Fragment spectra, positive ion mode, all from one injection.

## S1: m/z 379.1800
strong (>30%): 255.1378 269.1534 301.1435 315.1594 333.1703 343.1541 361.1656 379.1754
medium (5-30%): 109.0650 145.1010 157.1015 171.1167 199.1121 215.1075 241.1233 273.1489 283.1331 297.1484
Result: Reads as calcium adduct ion (CaC16H34NO4Cl+). (p = 0.55). tR 364 s.

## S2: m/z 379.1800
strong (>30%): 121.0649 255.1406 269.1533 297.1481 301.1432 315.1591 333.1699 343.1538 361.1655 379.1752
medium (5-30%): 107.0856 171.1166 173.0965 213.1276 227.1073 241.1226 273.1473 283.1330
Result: Reads as calcium adduct ion (CaC16H34NO4Cl+). (p = 0.55). tR 358 s.

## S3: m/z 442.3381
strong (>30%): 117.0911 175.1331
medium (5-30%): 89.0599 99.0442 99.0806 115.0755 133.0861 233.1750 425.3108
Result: [M+NH4]+ of C21H44O8, probably PPG (7), CC(O)COC(C)COC(C)COC(C)COC(C)COC(C)COC(C)CO. Class: Organooxygen compounds. (p = 0.73). tR 426 s.
Fragment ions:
  m/z 425.3108 C21H45O8+
  m/z 233.1750 C12H25O4+
  m/z 175.1331 C9H19O3+
  m/z 133.0861 C6H13O3+
  m/z 117.0911 C6H13O2+
  m/z 115.0755 C6H11O2+
  m/z 99.0806 C6H11O+
  m/z 99.0442 C5H7O2+
  m/z 89.0599 C4H9O2+
Candidates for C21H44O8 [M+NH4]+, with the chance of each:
  PPG (7), CC(O)COC(C)COC(C)COC(C)COC(C)COC(C)COC(C)CO (0.73)
  CC(O)COCC(C)OCC(C)OCC(C)OCC(C)OCC(C)OCC(C)O (0.04)
  none of these (0.23)

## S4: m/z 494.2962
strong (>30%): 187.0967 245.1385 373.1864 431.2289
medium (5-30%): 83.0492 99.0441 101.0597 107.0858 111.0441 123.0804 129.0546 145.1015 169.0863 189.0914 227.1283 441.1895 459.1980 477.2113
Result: C23H44NO10+; most likely C23H40O10 as [M+NH4]+. No structure assigned. (p = 0.89). tR 439 s.
Fragment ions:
  m/z 431.2289 C21H35O9+
  m/z 245.1385 C12H21O5+
  m/z 227.1283 C12H19O4+
  m/z 189.0914 C12H13O2+
  m/z 187.0967 C9H15O4+
  m/z 169.0863 C9H13O3+
  m/z 145.1015 C11H13+
  m/z 129.0546 C6H9O3+
  m/z 123.0804 C8H11O+
  m/z 111.0441 C6H7O2+
  m/z 107.0858 C8H11+
  m/z 101.0597 C5H9O2+
  m/z 99.0441 C5H7O2+
  m/z 83.0492 C5H7O+

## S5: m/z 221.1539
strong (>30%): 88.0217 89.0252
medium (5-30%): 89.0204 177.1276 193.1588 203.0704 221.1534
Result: Ion formula probably C14H21O2+. This scan alone may not settle the call. Some main peaks are unassigned, so the spectrum may be mixed. tR 419 s.

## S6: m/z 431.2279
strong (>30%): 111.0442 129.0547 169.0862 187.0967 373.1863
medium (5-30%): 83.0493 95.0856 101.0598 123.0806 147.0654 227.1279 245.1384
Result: C21H35O9+; most likely C21H34O9 as [M+H]+. No structure assigned. (p = 0.84). tR 444 s.
Fragment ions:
  m/z 373.1863 C18H29O8+
  m/z 245.1384 C12H21O5+
  m/z 227.1279 C12H19O4+
  m/z 187.0967 C9H15O4+
  m/z 169.0862 C9H13O3+
  m/z 147.0654 C6H11O4+
  m/z 129.0547 C6H9O3+
  m/z 123.0806 C8H11O+
  m/z 111.0442 C6H7O2+
  m/z 101.0598 C5H9O2+
  m/z 95.0856 C7H11+
  m/z 83.0493 C5H7O+

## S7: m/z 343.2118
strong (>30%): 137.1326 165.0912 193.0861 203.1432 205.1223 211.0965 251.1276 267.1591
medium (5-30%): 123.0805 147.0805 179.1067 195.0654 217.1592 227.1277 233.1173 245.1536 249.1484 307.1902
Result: C18H31O6+; most likely C18H30O6 as [M+H]+. No structure assigned. (p = 0.80). tR 347 s.
Fragment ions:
  m/z 307.1902 C18H27O4+
  m/z 267.1591 C15H23O4+
  m/z 249.1484 C15H21O3+
  m/z 245.1536 C16H21O2+
  m/z 227.1277 C12H19O4+
  m/z 217.1592 C15H21O+
  m/z 211.0965 C11H15O4+
  m/z 179.1067 C11H15O2+
  m/z 165.0912 C10H13O2+
  m/z 147.0805 C10H11O+
  m/z 137.1326 C10H17+
  m/z 123.0805 C8H11O+

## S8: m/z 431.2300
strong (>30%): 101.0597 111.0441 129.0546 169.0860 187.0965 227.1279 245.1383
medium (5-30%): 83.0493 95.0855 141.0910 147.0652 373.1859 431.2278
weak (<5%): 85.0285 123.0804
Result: Fragments with one fitting formula: 169.0860 C9H13O3+, 147.0652 C6H11O4+, 141.0910 C8H13O2+, 129.0546 C6H9O3+, 111.0441 C6H7O2+, 101.0597 C5H9O2+, 95.0855 C7H11+, 83.0493 C5H7O+. Formula candidates: C22H31N4O5+ (94% of fragment height). tR 432 s.

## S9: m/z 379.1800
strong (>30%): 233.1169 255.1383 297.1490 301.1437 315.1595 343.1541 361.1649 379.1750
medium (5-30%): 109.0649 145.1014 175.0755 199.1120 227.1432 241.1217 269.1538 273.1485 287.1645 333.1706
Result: Reads as calcium adduct ion (CaC16H34NO4Cl+). (p = 0.51). tR 372 s.

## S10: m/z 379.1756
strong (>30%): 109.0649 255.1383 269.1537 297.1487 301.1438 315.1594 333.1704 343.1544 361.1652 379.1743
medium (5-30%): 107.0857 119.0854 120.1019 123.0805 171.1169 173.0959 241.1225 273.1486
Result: C20H27O7+; most likely C20H26O7 as [M+H]+. No structure assigned. (p = 0.83). tR 393 s.
Fragment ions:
  m/z 379.1743 C20H27O7+ precursor
  m/z 361.1652 C20H25O6+
  m/z 343.1544 C20H23O5+
  m/z 333.1704 C19H25O5+
  m/z 315.1594 C19H23O4+
  m/z 301.1438 C18H21O4+
  m/z 297.1487 C19H21O3+
  m/z 273.1486 C17H21O3+
  m/z 269.1537 C18H21O2+
  m/z 255.1383 C17H19O2+
  m/z 241.1225 C16H17O2+
  m/z 173.0959 C12H13O+
  m/z 171.1169 C13H15+
  m/z 123.0805 C8H11O+
  m/z 119.0854 C9H11+
  m/z 109.0649 C7H9O+
  m/z 107.0857 C8H11+

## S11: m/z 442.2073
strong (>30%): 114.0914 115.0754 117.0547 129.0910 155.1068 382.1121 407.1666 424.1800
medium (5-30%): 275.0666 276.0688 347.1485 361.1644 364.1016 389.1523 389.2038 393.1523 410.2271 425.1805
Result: Ion formula probably C21H32NO9+. Class: Prenol lipids. (p = 0.66). tR 391 s.
Fragment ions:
  m/z 425.1805 C21H29O9+
  m/z 389.2038 C18H31NO8+•
  m/z 361.1644 C20H25O6+
  m/z 347.1485 C19H23O6+
  m/z 155.1068 C9H15O2+
  m/z 129.0910 C7H13O2+
  m/z 117.0547 C5H9O3+
  m/z 115.0754 C6H11O2+

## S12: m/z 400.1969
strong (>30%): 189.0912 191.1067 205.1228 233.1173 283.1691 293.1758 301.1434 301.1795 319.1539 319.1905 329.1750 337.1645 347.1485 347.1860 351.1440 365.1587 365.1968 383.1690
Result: C19H30NO8+; most likely C19H26O8 as [M+NH4]+. No structure assigned. (p = 0.96). tR 357 s.
Fragment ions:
  m/z 351.1440 C18H23O7+
  m/z 347.1485 C19H23O6+
  m/z 337.1645 C18H25O6+
  m/z 319.1539 C18H23O5+
  m/z 301.1434 C18H21O4+
  m/z 293.1758 C17H25O4+
  m/z 233.1173 C14H17O3+
  m/z 205.1228 C13H17O2+
  m/z 191.1067 C12H15O2+
  m/z 189.0912 C12H13O2+

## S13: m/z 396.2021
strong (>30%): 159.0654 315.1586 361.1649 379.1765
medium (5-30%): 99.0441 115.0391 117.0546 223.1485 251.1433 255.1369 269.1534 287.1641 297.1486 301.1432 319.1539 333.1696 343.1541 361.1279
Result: C20H30NO7+; most likely C20H26O7 as [M+NH4]+. No structure assigned. This scan alone may not settle the call. (p = 0.86). tR 384 s.
Fragment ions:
  m/z 379.1765 C20H27O7+
  m/z 361.1649 C20H25O6+
  m/z 343.1541 C20H23O5+
  m/z 333.1696 C19H25O5+
  m/z 319.1539 C18H23O5+
  m/z 315.1586 C19H23O4+
  m/z 301.1432 C18H21O4+
  m/z 297.1486 C19H21O3+
  m/z 287.1641 C18H23O3+
  m/z 269.1534 C18H21O2+
  m/z 251.1433 C18H19O+
  m/z 223.1485 C17H19+
  m/z 159.0654 C7H11O4+
  m/z 117.0546 C5H9O3+
  m/z 115.0391 C5H7O3+
  m/z 99.0441 C5H7O2+

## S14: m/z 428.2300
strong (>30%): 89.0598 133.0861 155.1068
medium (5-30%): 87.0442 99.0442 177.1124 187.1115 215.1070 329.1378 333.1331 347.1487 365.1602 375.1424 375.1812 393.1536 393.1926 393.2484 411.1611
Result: Neutral losses: H2O + NH3 to 393.1926. Fragments with one fitting formula: 155.1068 C9H15O2+, 133.0861 C6H13O3+, 99.0442 C5H7O2+, 89.0598 C4H9O2+, 87.0442 C4H7O2+. tR 364 s.

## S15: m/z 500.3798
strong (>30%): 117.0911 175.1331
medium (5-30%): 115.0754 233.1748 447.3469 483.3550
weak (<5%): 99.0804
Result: [M+NH4]+ of C24H50O9, probably PPG (8), CC(O)COC(C)COC(C)COC(C)COC(C)COC(C)COC(C)COC(C)CO. Class: Organooxygen compounds. (p = 0.77). tR 463 s.
Fragment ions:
  m/z 233.1748 C12H25O4+
  m/z 175.1331 C9H19O3+
  m/z 117.0911 C6H13O2+
  m/z 115.0754 C6H11O2+
  m/z 99.0804 C6H11O+
Candidates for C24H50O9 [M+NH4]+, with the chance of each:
  PPG (8), CC(O)COC(C)COC(C)COC(C)COC(C)COC(C)COC(C)COC(C)CO (0.77)
  OCCCOCCCOCCCOCCCOCCCOCCCOCCCOCCCO (0.05)
  CC(O)COC(C)COC(C)COC(C)COCC(C)OCC(C)OCC(C)OCC(C)O (0.04)
  none of these (0.14)

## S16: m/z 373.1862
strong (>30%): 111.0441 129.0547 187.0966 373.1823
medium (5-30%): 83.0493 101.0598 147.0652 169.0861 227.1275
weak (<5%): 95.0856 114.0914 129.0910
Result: The ion at 187.0966 would be the monomer if this is a proton-bound dimer. Neutral losses: C6H10O4 to 227.1275. Formula candidates: C18H29O8+ (87% of fragment height). If C18H29O8+: peaks explained: 227.1275 C12H19O4+, 187.0966 C9H15O4+, 169.0861 C9H13O3+, 147.0652 C6H11O4+, 129.0910 C7H13O2+, 129.0547 C6H9O3+, 111.0441 C6H7O2+, 101.0598 C5H9O2+, 95.0856 C7H11+, 83.0493 C5H7O+. tR 409 s.

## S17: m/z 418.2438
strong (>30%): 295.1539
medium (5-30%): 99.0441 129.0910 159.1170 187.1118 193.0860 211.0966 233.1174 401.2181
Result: Ion formula probably C20H36NO8+. Some main peaks are unassigned, so the spectrum may be mixed. tR 425 s.

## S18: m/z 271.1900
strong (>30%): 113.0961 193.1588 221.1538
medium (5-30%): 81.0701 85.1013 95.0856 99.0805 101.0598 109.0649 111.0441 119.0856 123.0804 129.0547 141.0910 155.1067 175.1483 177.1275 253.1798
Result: C15H27O4+; most likely C15H26O4 as [M+H]+. No structure assigned. (p = 0.86). tR 479 s.
Fragment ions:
  m/z 253.1798 C15H25O3+
  m/z 221.1538 C14H21O2+
  m/z 193.1588 C13H21O+
  m/z 177.1275 C12H17O+
  m/z 175.1483 C13H19+
  m/z 155.1067 C9H15O2+
  m/z 141.0910 C8H13O2+
  m/z 129.0547 C6H9O3+
  m/z 123.0804 C8H11O+
  m/z 119.0856 C9H11+
  m/z 113.0961 C7H13O+
  m/z 111.0441 C6H7O2+
  m/z 109.0649 C7H9O+
  m/z 101.0598 C5H9O2+
  m/z 99.0805 C6H11O+
  m/z 95.0856 C7H11+
  m/z 85.1013 C6H13+
  m/z 81.0701 C6H9+

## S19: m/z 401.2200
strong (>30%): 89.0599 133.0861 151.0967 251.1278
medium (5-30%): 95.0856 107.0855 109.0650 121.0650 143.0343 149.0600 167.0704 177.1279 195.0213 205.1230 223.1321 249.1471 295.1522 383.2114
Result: Fragments with one fitting formula: 167.0704 C9H11O3+, 151.0967 C6H15O4+, 143.0343 C6H7O4+, 133.0861 C6H13O3+, 121.0650 C8H9O+, 109.0650 C7H9O+, 107.0855 C8H11+, 95.0856 C7H11+, 89.0599 C4H9O2+. Formula candidates: C19H34N2O5P+ (79% of fragment height). tR 456 s.

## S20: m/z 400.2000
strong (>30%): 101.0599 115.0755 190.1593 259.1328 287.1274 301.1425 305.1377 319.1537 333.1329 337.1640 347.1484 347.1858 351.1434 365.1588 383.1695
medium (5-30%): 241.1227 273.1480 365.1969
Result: Fragments with one fitting formula: 115.0755 C6H11O2+, 101.0599 C5H9O2+. tR 380 s.

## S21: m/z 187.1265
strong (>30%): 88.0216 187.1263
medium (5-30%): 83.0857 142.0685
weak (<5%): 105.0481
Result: [M+H]+ of C9H18N2S, probably 3-cyclohexyl-1,1-dimethylthiourea, CN(C)C(=S)NC1CCCCC1. (p = 0.76). tR 434 s.
Fragment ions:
  m/z 187.1263 C9H19N2S+ precursor
  m/z 142.0685 C7H12NS+
  m/z 105.0481 C3H9N2S+
  m/z 88.0216 C3H6NS+
  m/z 83.0857 C6H11+
Candidates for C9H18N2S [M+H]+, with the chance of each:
  3-cyclohexyl-1,1-dimethylthiourea, CN(C)C(=S)NC1CCCCC1 (0.76)
  none of these (0.24)

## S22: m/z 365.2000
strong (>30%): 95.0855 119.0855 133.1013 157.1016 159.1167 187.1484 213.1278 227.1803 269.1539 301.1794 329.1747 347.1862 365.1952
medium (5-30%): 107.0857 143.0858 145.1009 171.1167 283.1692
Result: Reads as calcium adduct ion (CaC16H36NO3Cl+). This scan alone may not settle the call. (p = 0.69). tR 469 s.

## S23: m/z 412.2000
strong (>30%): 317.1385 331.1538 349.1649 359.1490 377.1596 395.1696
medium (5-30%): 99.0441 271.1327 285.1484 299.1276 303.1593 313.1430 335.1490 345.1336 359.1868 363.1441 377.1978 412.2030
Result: Fragments with one fitting formula: 99.0441 C5H7O2+. tR 371 s.

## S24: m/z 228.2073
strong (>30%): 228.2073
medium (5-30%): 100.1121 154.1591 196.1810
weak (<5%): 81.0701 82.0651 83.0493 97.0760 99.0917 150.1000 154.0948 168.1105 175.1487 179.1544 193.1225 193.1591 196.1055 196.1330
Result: Ion formula probably C12H26N3O+. (p = 0.51). tR 391 s.
Fragment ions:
  m/z 228.2073 C12H26N3O+ precursor
  m/z 196.1810 C11H22N3+
  m/z 179.1544 C11H19N2+
  m/z 154.1591 C10H20N+
  m/z 100.1121 C6H14N+
  m/z 99.0917 C5H11N2+
  m/z 97.0760 C5H9N2+
  m/z 83.0493 C5H7O+
  m/z 82.0651 C5H8N+
  m/z 81.0701 C6H9+

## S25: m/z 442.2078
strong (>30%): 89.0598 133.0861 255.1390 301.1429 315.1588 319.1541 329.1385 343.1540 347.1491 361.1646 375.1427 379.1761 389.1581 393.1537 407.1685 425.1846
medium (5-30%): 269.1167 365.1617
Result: C21H32NO9+; most likely C21H28O9 as [M+NH4]+. No structure assigned. (p = 0.96). tR 365 s.
Fragment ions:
  m/z 393.1537 C20H25O8+
  m/z 379.1761 C20H27O7+
  m/z 361.1646 C20H25O6+
  m/z 347.1491 C19H23O6+
  m/z 343.1540 C20H23O5+
  m/z 329.1385 C19H21O5+
  m/z 319.1541 C18H23O5+
  m/z 315.1588 C19H23O4+
  m/z 301.1429 C18H21O4+
  m/z 133.0861 C6H13O3+
  m/z 89.0598 C4H9O2+

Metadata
Source given for the study: environmental samples
Instrument: Q Exactive
Extract: solid-phase extraction (PPL)
Setting: coral reef, Moorea
Material: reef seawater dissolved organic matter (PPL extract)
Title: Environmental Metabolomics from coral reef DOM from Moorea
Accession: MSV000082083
